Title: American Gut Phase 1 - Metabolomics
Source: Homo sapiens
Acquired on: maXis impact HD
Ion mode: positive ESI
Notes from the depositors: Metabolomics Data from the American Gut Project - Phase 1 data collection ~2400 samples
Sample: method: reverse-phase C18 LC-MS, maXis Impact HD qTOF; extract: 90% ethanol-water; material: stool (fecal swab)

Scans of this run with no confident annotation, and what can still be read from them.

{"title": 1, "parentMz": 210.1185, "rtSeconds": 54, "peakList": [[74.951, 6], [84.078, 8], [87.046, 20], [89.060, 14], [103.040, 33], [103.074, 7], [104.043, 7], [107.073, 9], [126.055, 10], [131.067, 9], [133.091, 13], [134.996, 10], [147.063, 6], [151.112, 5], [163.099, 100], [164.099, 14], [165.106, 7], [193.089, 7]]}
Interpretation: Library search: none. No confident formula.

{"title": 2, "parentMz": 337.0830, "rtSeconds": 113, "peakList": [[115.009, 6], [127.011, 8], [145.020, 24], [157.106, 6], [167.124, 9], [177.044, 16], [189.050, 8], [196.077, 7, "C13H10NO+ (C5H3NO4 lost)"], [198.001, 11], [203.062, 20], [221.074, 7], [241.123, 9], [243.005, 8], [265.086, 7, "C17H13O3+ (CN2O2 lost)"], [291.076, 100, "C17H11N2O3+ (CH2O2 lost)"], [291.132, 8], [292.078, 17], [300.889, 6]]}
Interpretation: Best ion formula, uncertain: C18H13N2O5+. A better scan would help confirm this. Estimated probability 0.59.

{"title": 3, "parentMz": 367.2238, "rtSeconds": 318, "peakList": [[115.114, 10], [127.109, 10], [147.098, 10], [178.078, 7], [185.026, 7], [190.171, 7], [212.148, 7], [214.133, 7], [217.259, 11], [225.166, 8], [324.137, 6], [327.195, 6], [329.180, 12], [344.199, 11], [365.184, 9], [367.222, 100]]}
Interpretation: The ion is C22H32NaO3+. Another ion of the same compound would help confirm this.

{"title": 4, "parentMz": 711.4590, "rtSeconds": 319, "peakList": [[133.101, 6, "C10H13+"], [147.120, 4], [155.090, 4], [304.183, 4], [319.658, 5], [367.224, 100], [368.239, 15], [369.236, 5], [385.190, 4], [385.235, 29], [386.246, 11, "C24H34O4+•"], [443.950, 4], [636.315, 6], [647.410, 4], [653.324, 5], [709.368, 4], [709.433, 5], [711.462, 8, "precursor"]]}
Interpretation: Tentatively 3-oxo-23,24-bisnor-4-cholenoate, CC(C(=O)O)C1CCC2C3CCC4=CC(=O)CCC4(C)C3CCC12C (C22H32O3, [2M+Na]+). Class: Steroids and steroid derivatives. Another ion of the same compound would help confirm this. Estimated probability 0.51.

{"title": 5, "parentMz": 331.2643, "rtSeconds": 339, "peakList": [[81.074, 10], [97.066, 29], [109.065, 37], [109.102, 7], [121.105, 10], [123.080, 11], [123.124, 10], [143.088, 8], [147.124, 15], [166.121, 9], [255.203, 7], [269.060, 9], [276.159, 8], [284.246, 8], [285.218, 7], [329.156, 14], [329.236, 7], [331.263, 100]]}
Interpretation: The ion is C22H35O2+.

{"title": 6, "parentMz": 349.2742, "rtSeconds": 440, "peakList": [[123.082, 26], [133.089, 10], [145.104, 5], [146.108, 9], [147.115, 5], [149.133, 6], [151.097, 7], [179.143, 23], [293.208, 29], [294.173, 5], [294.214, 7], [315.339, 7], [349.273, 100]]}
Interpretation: Best ion formula, uncertain: C22H37O3+. A better scan would help confirm this.

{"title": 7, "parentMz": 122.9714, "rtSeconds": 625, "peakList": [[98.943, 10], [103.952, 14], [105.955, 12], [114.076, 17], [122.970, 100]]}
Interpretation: Likely inorganic or metal-containing ion. Estimated probability 0.65.

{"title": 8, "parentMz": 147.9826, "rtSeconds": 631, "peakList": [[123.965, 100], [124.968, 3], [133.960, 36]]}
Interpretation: Likely inorganic or metal-containing ion. Estimated probability 0.80.
